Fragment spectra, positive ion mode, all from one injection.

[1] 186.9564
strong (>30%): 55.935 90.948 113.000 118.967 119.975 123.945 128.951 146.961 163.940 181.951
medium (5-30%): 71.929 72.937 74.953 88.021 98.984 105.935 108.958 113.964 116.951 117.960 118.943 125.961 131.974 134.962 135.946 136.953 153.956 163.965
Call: Reads as inorganic or metal-containing ion. (p = 0.80). RT 1.2 min.

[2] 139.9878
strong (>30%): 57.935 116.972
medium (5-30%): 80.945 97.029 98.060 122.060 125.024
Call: Reads as inorganic or metal-containing ion. A better scan would help confirm this. (p = 0.78). RT 1.1 min.

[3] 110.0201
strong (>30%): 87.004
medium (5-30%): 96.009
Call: Probably not a sample metabolite as such: magnesium adduct ion, MgC2H4N3O+. (p = 0.92). RT 1.1 min.

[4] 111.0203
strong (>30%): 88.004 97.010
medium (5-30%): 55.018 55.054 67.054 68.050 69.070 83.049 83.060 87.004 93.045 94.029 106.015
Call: Low-mass fragments fit 55.018 C3H3O+. RT 1.3 min.

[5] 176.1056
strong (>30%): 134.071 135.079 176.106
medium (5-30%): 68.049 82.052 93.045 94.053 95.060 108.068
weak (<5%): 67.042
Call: Low-mass fragments fit 134.071 C7H8N3+, 68.049 C4H6N+. RT 1.0 min.

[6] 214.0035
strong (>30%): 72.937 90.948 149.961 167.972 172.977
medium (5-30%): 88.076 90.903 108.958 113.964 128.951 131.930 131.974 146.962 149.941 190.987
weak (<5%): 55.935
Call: Reads as inorganic or metal-containing ion. (p = 0.80). RT 1.1 min.

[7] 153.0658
strong (>30%): 153.066 [precursor]
medium (5-30%): 89.002 92.049 [C6H6N+ loss of CH3NO2] 98.007 110.060 [C6H8NO+ loss of HNCO] 126.055 [C6H8NO2+ loss of HCN]
weak (<5%): 53.039 [C4H5+] 70.942 80.049 [C5H6N+ loss of C2H3NO2] 82.065 [C5H8N+ loss of C2HNO2] 84.044 [C4H6NO+ loss of C3H3NO] 88.004 97.009 98.920 100.014 101.011 107.013 108.044 [C6H6NO+ loss of CH3NO] 109.020 110.016 111.968 112.018 117.960 118.968 122.024 [C6H4NO2+ loss of CH5N] 135.970 136.039 [C7H6NO2+ loss of NH3] 140.976
Call: The ion is C7H9N2O2+. Class: Pyridines and derivatives. (p = 1.00). RT 1.1 min.

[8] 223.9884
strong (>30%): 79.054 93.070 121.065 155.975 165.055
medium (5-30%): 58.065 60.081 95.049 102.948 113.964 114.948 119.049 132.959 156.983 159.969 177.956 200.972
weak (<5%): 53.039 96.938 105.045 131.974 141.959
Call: Reads as inorganic or metal-containing ion. A better scan would help confirm this. (p = 0.78). RT 1.3 min.

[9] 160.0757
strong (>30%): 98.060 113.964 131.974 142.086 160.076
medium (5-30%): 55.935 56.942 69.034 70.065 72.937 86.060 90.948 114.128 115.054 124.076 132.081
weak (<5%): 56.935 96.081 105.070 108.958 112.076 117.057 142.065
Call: The ion is C10H10NO+. A better scan would help confirm this. RT 1.1 min.

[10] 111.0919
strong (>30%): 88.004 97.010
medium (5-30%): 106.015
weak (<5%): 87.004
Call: The ion is C6H11N2+. A better scan would help confirm this. Much of the strong signal is not assigned to this ion. RT 1.0 min.

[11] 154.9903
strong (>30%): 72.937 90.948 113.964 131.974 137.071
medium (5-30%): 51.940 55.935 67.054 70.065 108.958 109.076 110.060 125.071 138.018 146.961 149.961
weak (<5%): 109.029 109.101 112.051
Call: Probably not a sample metabolite as such: iron adduct ion, FeC4H7N2O+. (p = 0.90). RT 1.1 min.

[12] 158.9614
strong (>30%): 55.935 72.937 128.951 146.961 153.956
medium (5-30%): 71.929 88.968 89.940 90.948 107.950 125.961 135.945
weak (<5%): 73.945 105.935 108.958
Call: Reads as inorganic or metal-containing ion. (p = 0.80). RT 1.3 min.

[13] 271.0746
strong (>30%): 134.060 [C8H8NO+] 152.071 [C8H10NO2+] 271.075 [precursor]
medium (5-30%): 149.071 [C8H9N2O+] 150.055 [C8H8NO2+] 163.087 [C9H11N2O+] 175.087 [C10H11N2O+ loss of CH4O3S] 176.095 [C10H12N2O+•] 219.076 [C11H11N2O3+ loss of H4OS] 227.085 [C10H15N2O2S+ loss of CO2] 237.087 [C11H13N2O4+ loss of H2S]
weak (<5%): 124.076 [C7H10NO+] 220.084
Call: [M+H]+ of C11H14N2O4S; best candidate, uncertain: Cc1ncc(CO)c(C2NC(C(=O)O)CS2)c1O. (p = 0.56). RT 1.1 min.
Ranked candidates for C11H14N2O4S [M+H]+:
  Cc1ncc(CO)c(C2NC(C(=O)O)CS2)c1O, p=56%
  Cc1ncc(CO)c(C=NC(CS)C(=O)O)c1O (in silico), p=7%
  not listed, p=37%

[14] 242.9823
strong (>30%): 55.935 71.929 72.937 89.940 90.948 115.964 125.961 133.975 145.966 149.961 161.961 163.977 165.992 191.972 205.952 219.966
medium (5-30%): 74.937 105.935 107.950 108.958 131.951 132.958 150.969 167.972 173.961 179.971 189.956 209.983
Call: Reads as inorganic or metal-containing ion. (p = 0.80). RT 1.1 min.

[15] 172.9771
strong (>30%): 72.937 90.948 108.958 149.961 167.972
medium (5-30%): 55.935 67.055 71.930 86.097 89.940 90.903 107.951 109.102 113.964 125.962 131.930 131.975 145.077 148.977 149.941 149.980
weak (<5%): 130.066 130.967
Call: Reads as inorganic or metal-containing ion. (p = 0.80). RT 1.2 min.

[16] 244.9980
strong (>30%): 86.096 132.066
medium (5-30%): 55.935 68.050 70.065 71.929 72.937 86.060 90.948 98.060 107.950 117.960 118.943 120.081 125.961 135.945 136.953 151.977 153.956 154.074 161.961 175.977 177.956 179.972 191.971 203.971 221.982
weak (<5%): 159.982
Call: Reads as inorganic or metal-containing ion. (p = 0.80). RT 1.1 min.

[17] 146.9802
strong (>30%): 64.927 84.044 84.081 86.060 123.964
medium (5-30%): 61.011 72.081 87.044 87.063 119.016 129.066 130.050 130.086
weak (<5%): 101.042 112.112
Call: Reads as inorganic or metal-containing ion. A better scan would help confirm this. (p = 0.78). RT 1.0 min.

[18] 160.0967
strong (>30%): 98.060 [C5H8NO+ loss of C2H6O2] 115.054 132.081 142.086 [C7H12NO2+ loss of H2O]
medium (5-30%): 55.935 56.942 69.034 [C4H5O+ loss of C3H9NO2] 70.065 [C4H8N+ loss of C3H6O3] 72.937 86.060 [C4H8NO+ loss of C3H6O2] 90.948 105.070 113.964 114.128 117.057 124.076 [C7H10NO+ loss of 2 H2O] 131.974 133.064 142.066
weak (<5%): 57.034 [C3H5O+] 118.065 143.073
Call: Ion C7H14NO3+, likely [M+H]+ of C7H13NO3; structure open. (p = 0.83). RT 1.1 min.
Ranked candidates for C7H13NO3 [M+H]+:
  1-(2,3-dihydroxypropyl)pyrrolidin-2-one, O=C1CCCN1CC(O)CO (in silico), p=8%
  1-(3,3-dihydroxypropyl)pyrrolidin-2-one, O=C1CCCN1CCC(O)O, p=6%
  not listed, p=86%

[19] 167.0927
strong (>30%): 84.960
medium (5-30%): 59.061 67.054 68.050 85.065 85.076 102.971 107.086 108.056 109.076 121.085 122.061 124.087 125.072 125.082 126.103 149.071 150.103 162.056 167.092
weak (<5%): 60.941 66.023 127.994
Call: Tentative composition C7H11N4O+. A better scan would help confirm this. RT 1.0 min.

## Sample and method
Organism: Mus musculus
MS platform: Q Exactive
Material: blood serum
Extract: 70% methanol
Title: BAAT knockout mouse metabolome
Repository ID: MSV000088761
